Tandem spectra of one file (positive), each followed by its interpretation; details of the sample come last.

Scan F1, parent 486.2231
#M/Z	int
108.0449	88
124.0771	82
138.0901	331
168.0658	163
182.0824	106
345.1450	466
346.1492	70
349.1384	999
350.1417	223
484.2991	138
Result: Fragments with one fitting formula: 168.0658 C8H10NO3+, 108.0449 C6H6NO+. No confident formula. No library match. Eluted at 155 s.

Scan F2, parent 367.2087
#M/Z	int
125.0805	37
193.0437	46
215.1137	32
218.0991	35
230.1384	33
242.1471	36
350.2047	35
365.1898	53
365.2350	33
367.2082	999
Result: Tentative composition C18H32NaO6+. The call may need more than this one scan. Eluted at 157 s.

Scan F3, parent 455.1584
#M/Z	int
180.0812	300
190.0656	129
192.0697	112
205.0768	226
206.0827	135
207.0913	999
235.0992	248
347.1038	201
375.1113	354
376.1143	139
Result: Likely formula C22H23ClN6O3 ([M+H]+, ion C22H24ClN6O3+). Class: Azoles. Eluted at 158 s.
Chance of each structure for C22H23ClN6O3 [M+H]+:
- CC(O)CC(O)c1nc(Cl)c(CO)n1Cc1ccc(-c2ccccc2-c2nn[nH]n2)cc1 (in silico), p=0.17
- not listed, p=0.83
Peak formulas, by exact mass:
- 375.1113 = C20H16ClN6+ (loss of C2H8O3)
- 235.0992 = C13H16ClN2+
- 207.0913 = C14H11N2+
- 205.0768 = C14H9N2+
- 192.0697 = C12H13Cl+•
- 190.0656 = C14H8N+
- 180.0812 = C13H10N+

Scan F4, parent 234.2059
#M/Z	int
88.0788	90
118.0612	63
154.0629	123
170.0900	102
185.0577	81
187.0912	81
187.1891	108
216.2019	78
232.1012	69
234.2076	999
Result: Ion formula C12H28NO3+; adduct and structure open. A better scan would help confirm this. Eluted at 161 s.

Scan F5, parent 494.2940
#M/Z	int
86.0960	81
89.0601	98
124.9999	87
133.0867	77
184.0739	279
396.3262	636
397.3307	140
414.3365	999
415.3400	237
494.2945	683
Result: Likely formula C27H43NO5S ([M+H]+, ion C27H44NO5S+). A better scan would help confirm this. Eluted at 162 s.
Peak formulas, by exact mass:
- 494.2945 = C27H44NO5S+ precursor
- 414.3365 = C27H44NO2+ (loss of SO3)
- 396.3262 = C27H42NO+ (loss of H2O4S)
- 184.0739 = C9H12O4+•
- 86.0960 = C5H12N+

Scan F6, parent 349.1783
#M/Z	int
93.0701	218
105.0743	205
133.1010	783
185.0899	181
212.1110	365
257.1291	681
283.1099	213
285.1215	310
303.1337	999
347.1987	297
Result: Fragments with one fitting formula: 133.1010 C10H13+, 93.0701 C7H9+. No confident formula. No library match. Eluted at 162 s.

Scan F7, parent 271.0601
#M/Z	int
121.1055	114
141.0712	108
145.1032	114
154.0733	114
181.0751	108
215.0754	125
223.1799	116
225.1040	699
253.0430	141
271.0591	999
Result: No confident formula. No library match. Eluted at 163 s.

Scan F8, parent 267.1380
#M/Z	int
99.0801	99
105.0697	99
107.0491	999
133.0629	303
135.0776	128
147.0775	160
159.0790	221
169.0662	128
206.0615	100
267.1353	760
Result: Fragments with one fitting formula: 105.0697 C8H9+. No confident formula. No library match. Eluted at 164 s.

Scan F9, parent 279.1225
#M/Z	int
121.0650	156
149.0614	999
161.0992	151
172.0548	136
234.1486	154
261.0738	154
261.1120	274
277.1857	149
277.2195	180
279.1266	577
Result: Mass differences fit H2O to 261.1120. Fragments with one fitting formula: 121.0650 C8H9O+. No confident formula. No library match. Eluted at 164 s.

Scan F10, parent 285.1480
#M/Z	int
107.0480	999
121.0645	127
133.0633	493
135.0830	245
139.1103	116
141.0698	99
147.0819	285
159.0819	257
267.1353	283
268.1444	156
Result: Ion formula C18H21O3+; adduct and structure open. Eluted at 165 s.

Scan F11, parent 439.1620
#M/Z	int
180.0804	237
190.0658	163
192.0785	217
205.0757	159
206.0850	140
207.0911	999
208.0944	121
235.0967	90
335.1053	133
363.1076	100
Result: Tentatively CC(O)CCc1nc(Cl)c(CO)n1Cc1ccc(-c2ccccc2-c2nn[nH]n2)cc1 or a related isomer (C22H23ClN6O2, [M+H]+). Eluted at 166 s.
Chance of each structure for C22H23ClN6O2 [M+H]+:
- CC(O)CCc1nc(Cl)c(CO)n1Cc1ccc(-c2ccccc2-c2nn[nH]n2)cc1, p=0.41
- CCCC(O)c1nc(Cl)c(CO)n1Cc1ccc(-c2ccccc2-c2nn[nH]n2)cc1, p=0.06
- not listed, p=0.53
Peak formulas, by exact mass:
- 335.1053 = C19H16ClN4+
- 235.0967 = C8H16ClN4O2+
- 207.0911 = C14H11N2+
- 205.0757 = C14H9N2+
- 192.0785 = C8H15ClNO2+
- 190.0658 = C14H8N+
- 180.0804 = C13H10N+

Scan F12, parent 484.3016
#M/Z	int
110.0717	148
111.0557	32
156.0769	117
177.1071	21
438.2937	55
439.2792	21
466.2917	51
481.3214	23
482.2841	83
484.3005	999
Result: Mass differences fit H2O to 466.2917, CH3NO to 439.2792. Fragments with one fitting formula: 156.0769 C6H10N3O2+, 111.0557 C5H7N2O+. No confident formula. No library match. Eluted at 166 s.

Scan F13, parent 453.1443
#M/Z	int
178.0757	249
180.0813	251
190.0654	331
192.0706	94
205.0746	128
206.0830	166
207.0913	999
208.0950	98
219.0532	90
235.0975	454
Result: Tentative composition C22H22ClN6O3+. Eluted at 167 s.
Peak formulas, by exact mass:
- 235.0975 = C14H11N4+
- 219.0532 = C8H12ClN2O3+
- 207.0913 = C14H11N2+
- 205.0746 = C8H14ClN2O2+
- 190.0654 = C14H8N+
- 180.0813 = C13H10N+

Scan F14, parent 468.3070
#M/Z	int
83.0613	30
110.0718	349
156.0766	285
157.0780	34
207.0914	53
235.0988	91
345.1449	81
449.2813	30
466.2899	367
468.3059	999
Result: Tentative composition C24H42N3O6+. Class: Carboxylic acids and derivatives. Eluted at 167 s.
Chance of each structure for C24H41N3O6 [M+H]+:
- CCCCCCCCC1OOC(CCCCCCCC(=O)NC(Cc2cnc[nH]2)C(=O)O)O1 (in silico), p=0.11
- not listed, p=0.89
Peak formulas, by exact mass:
- 468.3059 = C24H42N3O6+ precursor
- 235.0988 = C16H13NO+•
- 207.0914 = C14H11N2+
- 156.0766 = C6H10N3O2+
- 110.0718 = C5H8N3+
- 83.0613 = C4H7N2+

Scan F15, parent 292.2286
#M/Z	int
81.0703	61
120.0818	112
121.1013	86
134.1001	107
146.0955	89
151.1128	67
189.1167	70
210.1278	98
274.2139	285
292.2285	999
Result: Fragments with one fitting formula: 121.1013 C9H13+, 81.0703 C6H9+. No confident formula. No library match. Eluted at 168 s.

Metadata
Organism: Homo sapiens
Mass spectrometer: maXis
Preparation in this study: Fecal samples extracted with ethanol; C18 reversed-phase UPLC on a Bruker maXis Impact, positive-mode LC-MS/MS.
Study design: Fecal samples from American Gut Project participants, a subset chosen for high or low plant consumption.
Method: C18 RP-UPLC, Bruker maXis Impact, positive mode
Extract: ethanol
Material: feces
Dataset: AGP high/low plant consumption subset
